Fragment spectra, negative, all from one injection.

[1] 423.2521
78.9591 Th / 187 = O3P-
110.9854 Th / 125 = CH4O4P-
167.0119 Th / 83 = C4H8O5P-
255.2333 Th / 1000 = C16H31O2-
423.2523 Th / 212 = C20H40O7P- (precursor)
ID: Tentatively CCCCCCCCCCCCCCCC(=O)OCC(O)COP(=O)(O)OC or a related isomer (C20H41O7P, [M-H]-). Confidence 0.55. Collision energy 27.5.
Possible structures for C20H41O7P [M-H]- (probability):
  CCCCCCCCCCCCCCCC(=O)OCC(O)COP(=O)(O)OC, p=0.55
  CCCCCCCCCCCCCCCC(=O)OC(CO)COP(=O)(O)OC (in silico), p=0.04
  (2-methoxy-3-phosphonooxypropyl) hexadecanoate, CCCCCCCCCCCCCCCC(=O)OCC(COP(=O)(O)O)OC, p=0.04
  something else, p=0.37

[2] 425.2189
59.0140 Th / 76 = C2H3O2-
71.0138 Th / 400 = C3H3O2-
72.9931 Th / 110 = C2HO3-
115.0037 Th / 170 = C4H3O4-
133.0141 Th / 88 = C4H5O5-
134.0372 Th / 102 = C8H6O2-•
161.0243 Th / 41 = C9H5O3-
291.1967 Th / 326 = C18H27O3-
309.2076 Th / 1000 = C18H29O4-
ID: Ion C22H33O8-, likely [M-H]- of C22H34O8; structure open. Confidence 0.85. Collision energy 27.5.

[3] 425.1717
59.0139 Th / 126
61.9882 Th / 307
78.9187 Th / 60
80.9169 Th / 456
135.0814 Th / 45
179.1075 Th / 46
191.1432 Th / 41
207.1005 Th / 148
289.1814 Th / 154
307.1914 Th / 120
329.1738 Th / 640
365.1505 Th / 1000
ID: Best ion formula, uncertain: C23H25N2O6-. Collision energy 27.5.

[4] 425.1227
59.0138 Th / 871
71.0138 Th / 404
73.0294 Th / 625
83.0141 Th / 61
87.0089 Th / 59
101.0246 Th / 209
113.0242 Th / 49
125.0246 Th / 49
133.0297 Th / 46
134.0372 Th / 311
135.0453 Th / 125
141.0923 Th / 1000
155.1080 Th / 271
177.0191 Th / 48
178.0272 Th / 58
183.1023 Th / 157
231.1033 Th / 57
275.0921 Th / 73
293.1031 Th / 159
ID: Fragments with one fitting formula: 155.1080 C9H15O2-, 141.0923 C8H13O2-, 101.0246 C4H5O3-, 87.0089 C3H3O3-, 83.0141 C4H3O2-, 73.0294 C3H5O2-, 71.0138 C3H3O2-, 59.0138 C2H3O2-. Tentative formulas, best first: C23H21O8- (score 0.31, explains 98%). Collision energy 27.5.

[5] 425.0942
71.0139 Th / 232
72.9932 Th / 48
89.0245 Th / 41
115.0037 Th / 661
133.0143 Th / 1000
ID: Tentative formulas, best first: C15H21O14- (score 0.78, explains 100%). If C15H21O14-: main product ions: 133.0143 C4H5O5-, 115.0037 C4H3O4-, 89.0245 C3H5O3-, 72.9932 C2HO3-, 71.0139 C3H3O2-. Collision energy 27.5.

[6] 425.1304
57.0346 Th / 45 = C3H5O-
73.0294 Th / 680 = C3H5O2-
96.9601 Th / 110
98.9559 Th / 56
99.0088 Th / 90 = C4H3O3-
101.0244 Th / 387 = C4H5O3-
116.9285 Th / 57
117.0194 Th / 1000 = C4H5O4-
ID: Ion C16H25O13-, likely [M-H]- of C16H26O13; structure open. Confidence 0.71. Collision energy 27.5.
Possible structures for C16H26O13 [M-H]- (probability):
  CC1OC(OCC2OC(OC(=O)CCC(=O)O)C(O)C(O)C2O)C(O)C(O)C1O, p=0.24
  CC(=O)OCC1OC(OC2C(COC(C)=O)OC(O)C(O)C2O)C(O)C(O)C1O, p=0.04
  COC1OC(C=O)C(OC2OC(COCC(=O)O)C(OC)C(O)C2O)C(O)C1O, p=0.03
  something else, p=0.69

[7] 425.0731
55.0188 Th / 263 = C3H3O-
59.0138 Th / 97 = C2H3O2-
71.0139 Th / 61 = C3H3O2-
72.9932 Th / 51 = C2HO3-
73.0297 Th / 68 = C3H5O2-
85.0295 Th / 175 = C4H5O2-
87.0088 Th / 109 = C3H3O3-
99.0088 Th / 49 = C4H3O3-
101.0246 Th / 65 = C4H5O3-
109.0295 Th / 1000 = C6H5O2-
111.0091 Th / 58 = C5H3O3-
113.0243 Th / 76 = C5H5O3-
115.0038 Th / 110 = C4H3O4-
129.0195 Th / 335 = C5H5O4-
133.0297 Th / 41 = C8H5O2-
152.0118 Th / 46
153.0194 Th / 1000 = C7H5O4-
159.0304 Th / 163 = C6H7O5-
175.0251 Th / 185 = C6H7O6-
177.0193 Th / 315 = C9H5O4-
187.0763 Th / 96 = C12H11O2-
195.0305 Th / 141 = C9H7O5-
231.1031 Th / 58 = C14H15O3-
275.0923 Th / 193 = C15H15O5-
293.1032 Th / 84 = C15H17O6-
295.0461 Th / 582 = C13H11O8-
ID: Best ion formula, uncertain: C18H17O12-. Confidence 0.57. Collision energy 27.5.

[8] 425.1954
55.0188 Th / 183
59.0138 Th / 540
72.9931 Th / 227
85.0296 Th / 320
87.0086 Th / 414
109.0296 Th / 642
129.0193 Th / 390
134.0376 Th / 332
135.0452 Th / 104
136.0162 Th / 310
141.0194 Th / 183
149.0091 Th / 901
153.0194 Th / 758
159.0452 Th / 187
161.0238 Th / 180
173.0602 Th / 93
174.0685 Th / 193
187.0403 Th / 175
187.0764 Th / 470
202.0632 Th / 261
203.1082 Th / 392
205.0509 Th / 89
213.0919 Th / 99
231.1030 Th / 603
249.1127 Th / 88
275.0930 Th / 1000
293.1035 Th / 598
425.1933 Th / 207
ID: Fragments with one fitting formula: 141.0194 C6H5O4-, 129.0193 C5H5O4-, 109.0296 C6H5O2-, 87.0086 C3H3O3-, 85.0296 C4H5O2-, 72.9931 C2HO3-, 59.0138 C2H3O2-, 55.0188 C3H3O-. Tentative formulas, best first: C25H29O6- (score 0.42, explains 100%). Collision energy 27.5.

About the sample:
Species named by the depositors: Alsophila spinulosa
Mass spectrometer: Q Exactive
Data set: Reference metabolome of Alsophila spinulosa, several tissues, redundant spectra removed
